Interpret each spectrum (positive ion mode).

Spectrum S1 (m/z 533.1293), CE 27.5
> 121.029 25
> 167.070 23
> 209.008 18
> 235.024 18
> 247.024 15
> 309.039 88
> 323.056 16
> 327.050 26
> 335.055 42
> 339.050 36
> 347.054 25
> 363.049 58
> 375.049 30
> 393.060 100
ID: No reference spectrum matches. No formula scored well.

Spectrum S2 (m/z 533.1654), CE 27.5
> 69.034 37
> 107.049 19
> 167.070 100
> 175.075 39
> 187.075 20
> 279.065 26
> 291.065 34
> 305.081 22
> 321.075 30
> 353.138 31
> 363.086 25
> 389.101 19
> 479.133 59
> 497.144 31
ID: Ion formula probably C26H29O12+. (p = 0.61).

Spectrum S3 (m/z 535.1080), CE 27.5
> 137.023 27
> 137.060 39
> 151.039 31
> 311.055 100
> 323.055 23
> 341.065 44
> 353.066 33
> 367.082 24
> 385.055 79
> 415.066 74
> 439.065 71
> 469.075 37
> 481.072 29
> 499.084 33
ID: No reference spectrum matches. No formula scored well. Small ions: 151.039 C8H7O3+, 137.023 C7H5O3+.

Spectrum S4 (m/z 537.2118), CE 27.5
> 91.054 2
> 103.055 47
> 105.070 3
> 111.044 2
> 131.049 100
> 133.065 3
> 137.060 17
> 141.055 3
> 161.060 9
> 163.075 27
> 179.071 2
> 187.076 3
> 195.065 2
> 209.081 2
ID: Ion formula probably C30H33O9+. (p = 0.83).

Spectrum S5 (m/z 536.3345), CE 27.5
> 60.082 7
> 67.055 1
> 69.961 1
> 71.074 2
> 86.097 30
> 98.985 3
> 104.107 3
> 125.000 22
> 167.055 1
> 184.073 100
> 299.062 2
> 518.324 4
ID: Ion C26H51NO8P+, likely [M+H]+ of C26H50NO8P; structure open. Class: Glycerophospholipids. (p = 0.97).

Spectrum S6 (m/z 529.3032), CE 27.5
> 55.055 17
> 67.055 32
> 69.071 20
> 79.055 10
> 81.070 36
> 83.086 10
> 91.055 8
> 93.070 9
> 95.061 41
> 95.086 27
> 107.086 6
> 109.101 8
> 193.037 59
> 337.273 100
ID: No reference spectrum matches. No formula scored well. Small ions: 95.086 C7H11+, 95.061 C5H7N2+, 93.070 C7H9+, 83.086 C6H11+, 81.070 C6H9+.

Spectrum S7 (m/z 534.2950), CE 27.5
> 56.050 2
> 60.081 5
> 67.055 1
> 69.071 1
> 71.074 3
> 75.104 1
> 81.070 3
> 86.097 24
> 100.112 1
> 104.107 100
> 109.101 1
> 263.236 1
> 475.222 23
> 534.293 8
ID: Likely the lipid LPC 16:0 (C24H50NO7P, [M+K]+). (p = 0.81).

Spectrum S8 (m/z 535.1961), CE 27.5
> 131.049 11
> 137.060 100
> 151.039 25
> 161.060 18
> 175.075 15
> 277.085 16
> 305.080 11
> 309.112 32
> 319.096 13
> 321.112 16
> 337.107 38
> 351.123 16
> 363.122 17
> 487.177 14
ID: [M+H]+ of C30H30O9; a weak lead is COc1cc(C2Oc3c(OC)cc(C4Oc5c(OC)cc(C=CC=O)cc5C4CO)cc3C2CO)ccc1O or something close to it. (p = 0.50).
Chance of each structure for C30H30O9 [M+H]+: COc1cc(C2Oc3c(OC)cc(C4Oc5c(OC)cc(C=CC=O)cc5C4CO)cc3C2CO)ccc1O 37%; none of these 63%

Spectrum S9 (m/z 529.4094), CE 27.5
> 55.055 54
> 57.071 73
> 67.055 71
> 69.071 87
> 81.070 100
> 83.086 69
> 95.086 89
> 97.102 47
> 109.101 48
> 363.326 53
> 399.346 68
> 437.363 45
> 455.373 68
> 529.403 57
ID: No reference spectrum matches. No formula scored well. Small ions: 109.101 C8H13+, 97.102 C7H13+, 95.086 C7H11+, 83.086 C6H11+, 81.070 C6H9+.

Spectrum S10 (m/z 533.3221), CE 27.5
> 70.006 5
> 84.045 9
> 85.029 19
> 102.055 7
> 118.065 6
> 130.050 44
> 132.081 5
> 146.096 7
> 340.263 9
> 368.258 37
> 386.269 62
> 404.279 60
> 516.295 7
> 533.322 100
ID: Ion formula probably C29H45N2O7+. (p = 0.83).

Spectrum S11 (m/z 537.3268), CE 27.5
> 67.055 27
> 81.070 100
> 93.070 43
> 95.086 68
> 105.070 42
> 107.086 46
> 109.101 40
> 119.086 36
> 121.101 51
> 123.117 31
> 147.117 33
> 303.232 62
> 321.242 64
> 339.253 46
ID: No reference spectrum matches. No formula scored well. Small ions: 121.101 C9H13+, 107.086 C8H11+, 95.086 C7H11+, 93.070 C7H9+, 81.070 C6H9+.

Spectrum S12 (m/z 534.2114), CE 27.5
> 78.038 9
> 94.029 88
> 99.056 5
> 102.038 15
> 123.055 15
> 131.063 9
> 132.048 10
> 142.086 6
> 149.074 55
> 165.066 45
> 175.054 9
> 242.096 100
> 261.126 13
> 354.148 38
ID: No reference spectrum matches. No formula scored well. Small ions: 165.066 C8H9N2O2+, 142.086 C7H12NO2+, 123.055 C6H7N2O+, 99.056 C4H7N2O+, 94.029 C5H4NO+.

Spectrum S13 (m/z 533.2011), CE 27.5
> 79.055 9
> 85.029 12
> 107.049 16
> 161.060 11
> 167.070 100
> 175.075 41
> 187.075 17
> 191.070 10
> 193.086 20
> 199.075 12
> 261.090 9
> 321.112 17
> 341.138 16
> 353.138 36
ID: [M+H-H2O]+ of C27H34O12; a weak lead is COc1cc(C2Oc3c(OC)cc(C=CCO)cc3C2COC2OC(CO)C(O)C(O)C2O)cc(OC)c1O or something close to it. Class: 2-arylbenzofuran flavonoids. (p = 0.51).

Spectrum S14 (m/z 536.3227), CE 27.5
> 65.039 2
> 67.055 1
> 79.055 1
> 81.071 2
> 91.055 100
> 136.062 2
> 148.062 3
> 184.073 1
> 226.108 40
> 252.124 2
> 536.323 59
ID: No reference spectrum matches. No formula scored well. Small ions: 91.055 C7H7+.

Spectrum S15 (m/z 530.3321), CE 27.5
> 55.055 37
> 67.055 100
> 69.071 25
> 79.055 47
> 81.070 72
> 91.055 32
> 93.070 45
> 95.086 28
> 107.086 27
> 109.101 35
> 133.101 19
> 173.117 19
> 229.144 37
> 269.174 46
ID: Ion C27H48NO9+, likely [M+NH4]+ of C27H44O9; structure open. (p = 0.81).

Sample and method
Organism listed for the study: Passiflora edulis
Acquired on: Q Exactive
Data set: Reference metabolome of Passiflora edulis, several tissues, redundant spectra removed
